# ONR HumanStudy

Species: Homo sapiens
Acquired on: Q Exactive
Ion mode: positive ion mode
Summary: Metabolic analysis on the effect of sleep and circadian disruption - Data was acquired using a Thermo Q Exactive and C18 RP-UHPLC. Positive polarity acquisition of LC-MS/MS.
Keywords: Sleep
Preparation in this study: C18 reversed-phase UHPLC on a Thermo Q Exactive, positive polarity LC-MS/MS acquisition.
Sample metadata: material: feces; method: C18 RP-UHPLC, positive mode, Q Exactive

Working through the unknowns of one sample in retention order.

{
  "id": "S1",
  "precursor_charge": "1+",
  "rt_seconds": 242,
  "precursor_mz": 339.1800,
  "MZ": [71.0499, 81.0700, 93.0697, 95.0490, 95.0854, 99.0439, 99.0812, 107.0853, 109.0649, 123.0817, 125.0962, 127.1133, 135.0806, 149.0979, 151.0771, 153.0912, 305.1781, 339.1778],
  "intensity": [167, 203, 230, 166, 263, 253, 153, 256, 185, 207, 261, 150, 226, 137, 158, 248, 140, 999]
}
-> Best ion formula, uncertain: C18H27O6+. This scan alone may not settle the call. (p = 0.79)

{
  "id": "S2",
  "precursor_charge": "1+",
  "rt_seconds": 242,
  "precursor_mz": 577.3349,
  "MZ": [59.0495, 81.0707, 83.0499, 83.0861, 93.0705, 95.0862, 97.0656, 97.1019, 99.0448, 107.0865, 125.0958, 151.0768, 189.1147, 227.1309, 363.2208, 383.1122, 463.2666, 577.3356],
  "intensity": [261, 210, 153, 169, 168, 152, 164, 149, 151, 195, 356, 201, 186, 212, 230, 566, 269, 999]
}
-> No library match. Formula: undetermined. Fragments with one fitting formula: 107.0865 C8H11+, 93.0705 C7H9+, 83.0861 C6H11+, 81.0707 C6H9+, 59.0495 C3H7O+.

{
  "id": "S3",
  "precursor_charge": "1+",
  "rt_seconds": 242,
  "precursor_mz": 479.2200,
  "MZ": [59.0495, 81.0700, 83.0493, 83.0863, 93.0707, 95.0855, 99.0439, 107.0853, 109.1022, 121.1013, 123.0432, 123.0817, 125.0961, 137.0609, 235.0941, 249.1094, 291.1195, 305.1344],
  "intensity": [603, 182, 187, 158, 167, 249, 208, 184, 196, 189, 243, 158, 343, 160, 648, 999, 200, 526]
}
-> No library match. Formula: undetermined. Fragments with one fitting formula: 121.1013 C9H13+, 109.1022 C8H13+, 107.0853 C8H11+, 95.0855 C7H11+, 59.0495 C3H7O+.
